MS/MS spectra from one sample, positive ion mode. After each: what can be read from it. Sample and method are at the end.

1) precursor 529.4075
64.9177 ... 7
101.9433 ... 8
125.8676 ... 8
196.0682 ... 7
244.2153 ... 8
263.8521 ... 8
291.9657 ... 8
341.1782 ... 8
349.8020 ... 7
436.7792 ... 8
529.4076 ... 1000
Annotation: The ion is C28H58NaO7+. This ion alone may not settle the call. Retention time: 716 s.

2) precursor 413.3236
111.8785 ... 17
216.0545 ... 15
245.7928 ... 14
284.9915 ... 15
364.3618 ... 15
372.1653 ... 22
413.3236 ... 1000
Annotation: The ion is C22H46NaO5+. This ion alone may not settle the call. Retention time: 742 s.

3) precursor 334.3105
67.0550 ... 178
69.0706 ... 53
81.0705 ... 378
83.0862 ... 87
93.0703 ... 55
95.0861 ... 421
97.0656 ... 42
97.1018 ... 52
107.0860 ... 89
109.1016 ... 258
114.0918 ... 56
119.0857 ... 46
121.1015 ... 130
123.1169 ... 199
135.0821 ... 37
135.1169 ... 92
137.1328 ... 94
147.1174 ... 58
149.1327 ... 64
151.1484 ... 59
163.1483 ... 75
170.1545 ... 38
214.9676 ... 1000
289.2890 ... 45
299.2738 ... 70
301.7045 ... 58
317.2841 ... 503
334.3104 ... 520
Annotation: Tentative composition C22H40NO+. Retention time: 705 s.
Assigned peaks: 67.0550 C5H7+; 69.0706 C5H9+; 81.0705 C6H9+; 83.0862 C6H11+; 93.0703 C7H9+; 95.0861 C7H11+; 97.0656 C6H9O+; 97.1018 C7H13+; 107.0860 C8H11+; 109.1016 C8H13+; 114.0918 C6H12NO+; 119.0857 C9H11+; 121.1015 C9H13+; 123.1169 C9H15+; 135.1169 C10H15+; 137.1328 C10H17+; 147.1174 C11H15+; 149.1327 C11H17+; 151.1484 C11H19+; 163.1483 C12H19+; 289.2890 C21H37+ (loss of CH3NO); 299.2738 C22H35+ (loss of H2O + NH3); 317.2841 C22H37O+ (loss of NH3); 334.3104 C22H40NO+ precursor

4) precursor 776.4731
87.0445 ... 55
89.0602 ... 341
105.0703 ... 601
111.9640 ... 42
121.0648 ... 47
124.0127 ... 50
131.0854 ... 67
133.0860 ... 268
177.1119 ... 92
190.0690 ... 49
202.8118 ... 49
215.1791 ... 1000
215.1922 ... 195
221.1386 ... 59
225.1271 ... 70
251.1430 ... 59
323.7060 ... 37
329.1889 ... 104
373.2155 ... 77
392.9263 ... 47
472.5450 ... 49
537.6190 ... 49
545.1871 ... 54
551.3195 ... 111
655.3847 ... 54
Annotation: Unknown. Retention time: 643 s.

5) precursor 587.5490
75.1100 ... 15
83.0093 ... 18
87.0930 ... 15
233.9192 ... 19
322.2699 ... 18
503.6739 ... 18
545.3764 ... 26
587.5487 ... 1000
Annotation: The ion is C36H72N2NaO2+. This ion alone may not settle the call. Retention time: 720 s.

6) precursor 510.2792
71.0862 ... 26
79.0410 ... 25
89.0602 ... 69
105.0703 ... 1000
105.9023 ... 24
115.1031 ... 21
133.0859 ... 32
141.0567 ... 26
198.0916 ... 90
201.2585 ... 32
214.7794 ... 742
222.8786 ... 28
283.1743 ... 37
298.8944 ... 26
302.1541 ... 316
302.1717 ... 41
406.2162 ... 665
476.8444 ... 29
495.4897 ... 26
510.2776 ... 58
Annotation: No confident match or formula. Retention time: 676 s.

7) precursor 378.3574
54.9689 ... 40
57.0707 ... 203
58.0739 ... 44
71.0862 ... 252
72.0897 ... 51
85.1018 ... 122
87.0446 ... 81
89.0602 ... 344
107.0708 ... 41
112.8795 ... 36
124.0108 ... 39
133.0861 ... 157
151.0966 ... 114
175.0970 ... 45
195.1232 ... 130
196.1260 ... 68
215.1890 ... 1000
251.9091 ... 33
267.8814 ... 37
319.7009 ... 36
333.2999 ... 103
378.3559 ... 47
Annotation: Mass differences fit C2H7N to 333.2999. Retention time: 650 s.

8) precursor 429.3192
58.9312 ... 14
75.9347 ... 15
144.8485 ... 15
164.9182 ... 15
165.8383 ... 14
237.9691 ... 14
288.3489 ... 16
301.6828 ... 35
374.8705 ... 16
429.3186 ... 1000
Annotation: Tentative composition C22H46NaO6+. This ion alone may not settle the call. Retention time: 739 s.

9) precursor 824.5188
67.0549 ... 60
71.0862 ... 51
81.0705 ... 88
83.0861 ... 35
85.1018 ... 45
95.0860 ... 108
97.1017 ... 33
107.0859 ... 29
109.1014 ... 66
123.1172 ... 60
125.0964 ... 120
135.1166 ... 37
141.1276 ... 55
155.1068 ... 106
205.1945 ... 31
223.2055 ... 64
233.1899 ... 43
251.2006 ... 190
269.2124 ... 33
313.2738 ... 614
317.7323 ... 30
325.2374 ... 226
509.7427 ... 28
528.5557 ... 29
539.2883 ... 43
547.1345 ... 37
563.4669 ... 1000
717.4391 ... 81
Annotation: No confident match or formula. Retention time: 662 s.

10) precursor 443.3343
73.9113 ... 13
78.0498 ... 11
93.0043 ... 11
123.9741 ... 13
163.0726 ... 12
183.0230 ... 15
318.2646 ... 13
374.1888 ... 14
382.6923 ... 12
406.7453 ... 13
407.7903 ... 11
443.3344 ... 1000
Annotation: Tentative composition C23H48NaO6+. This ion alone may not settle the call. Retention time: 704 s.

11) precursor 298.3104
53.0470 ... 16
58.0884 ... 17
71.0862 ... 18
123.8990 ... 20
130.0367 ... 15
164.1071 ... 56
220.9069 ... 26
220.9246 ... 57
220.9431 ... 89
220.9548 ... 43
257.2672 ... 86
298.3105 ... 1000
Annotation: Tentative composition C19H40NO+. Retention time: 752 s.

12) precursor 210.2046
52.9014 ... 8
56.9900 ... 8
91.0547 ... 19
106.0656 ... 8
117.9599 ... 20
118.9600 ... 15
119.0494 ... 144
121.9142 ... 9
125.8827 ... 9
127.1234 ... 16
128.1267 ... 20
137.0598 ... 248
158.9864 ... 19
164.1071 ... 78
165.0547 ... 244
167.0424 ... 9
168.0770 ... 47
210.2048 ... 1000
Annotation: Not annotated. Retention time: 713 s.

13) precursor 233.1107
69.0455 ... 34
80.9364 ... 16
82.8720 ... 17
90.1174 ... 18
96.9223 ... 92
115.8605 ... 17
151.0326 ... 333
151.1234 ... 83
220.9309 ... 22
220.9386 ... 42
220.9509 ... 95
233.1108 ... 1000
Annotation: Likely formula C13H16N2S ([M+H]+, ion C13H17N2S+). A better scan would help confirm this. Retention time: 768 s.
Assigned peaks: 69.0455 C3H5N2+; 151.0326 C7H7N2S+ (loss of C6H10); 151.1234 C9H15N2+ (loss of C4H2S); 233.1108 C13H17N2S+ precursor
Structure candidates for C13H16N2S [M+H]+, most likely first: N-Cyclohexyl-1,3-benzothiazol-2-amine, c1ccc2sc(NC3CCCCC3)nc2c1 (16%); none of these (84%)

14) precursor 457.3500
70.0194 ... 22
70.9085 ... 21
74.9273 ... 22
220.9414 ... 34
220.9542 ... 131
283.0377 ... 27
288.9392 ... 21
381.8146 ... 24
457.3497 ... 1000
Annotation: The ion is C24H50NaO6+. This ion alone may not settle the call. Retention time: 781 s.

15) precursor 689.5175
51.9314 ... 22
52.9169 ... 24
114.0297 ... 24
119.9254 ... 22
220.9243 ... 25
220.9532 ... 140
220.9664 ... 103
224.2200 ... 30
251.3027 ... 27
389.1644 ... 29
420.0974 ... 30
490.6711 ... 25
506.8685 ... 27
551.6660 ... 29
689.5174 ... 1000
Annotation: The ion is C36H74NaO10+. This ion alone may not settle the call. Retention time: 798 s.

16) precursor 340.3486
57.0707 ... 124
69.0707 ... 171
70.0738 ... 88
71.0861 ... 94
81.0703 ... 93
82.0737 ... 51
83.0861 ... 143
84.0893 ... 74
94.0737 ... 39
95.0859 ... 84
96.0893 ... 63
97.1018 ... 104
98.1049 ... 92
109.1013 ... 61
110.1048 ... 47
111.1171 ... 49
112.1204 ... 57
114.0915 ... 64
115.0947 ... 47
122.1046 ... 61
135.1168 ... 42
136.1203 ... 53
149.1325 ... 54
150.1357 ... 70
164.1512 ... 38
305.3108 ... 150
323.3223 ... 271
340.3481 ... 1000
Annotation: Tentative composition C22H44NO+. The selected precursor is its M+2 isotope peak. Retention time: 827 s.

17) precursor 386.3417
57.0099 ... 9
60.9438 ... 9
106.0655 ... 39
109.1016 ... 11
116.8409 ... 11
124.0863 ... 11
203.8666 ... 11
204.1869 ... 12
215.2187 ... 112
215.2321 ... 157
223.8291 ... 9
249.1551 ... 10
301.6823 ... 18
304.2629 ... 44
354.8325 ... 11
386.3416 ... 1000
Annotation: Unassigned. Retention time: 755 s.

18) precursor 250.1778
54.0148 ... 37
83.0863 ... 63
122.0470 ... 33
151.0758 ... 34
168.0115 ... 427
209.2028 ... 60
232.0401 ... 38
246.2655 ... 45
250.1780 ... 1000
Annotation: The ion is C13H25NNaO2+. This ion alone may not settle the call. Retention time: 834 s.

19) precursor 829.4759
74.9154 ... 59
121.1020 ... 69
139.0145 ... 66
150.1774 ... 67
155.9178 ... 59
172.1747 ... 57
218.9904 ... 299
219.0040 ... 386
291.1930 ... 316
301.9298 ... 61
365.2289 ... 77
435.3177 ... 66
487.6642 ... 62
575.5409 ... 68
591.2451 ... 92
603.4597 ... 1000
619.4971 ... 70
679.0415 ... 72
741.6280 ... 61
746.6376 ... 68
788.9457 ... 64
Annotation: Unknown. Retention time: 833 s.

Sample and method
Method: laboratory 8
Run type: blank
Dataset: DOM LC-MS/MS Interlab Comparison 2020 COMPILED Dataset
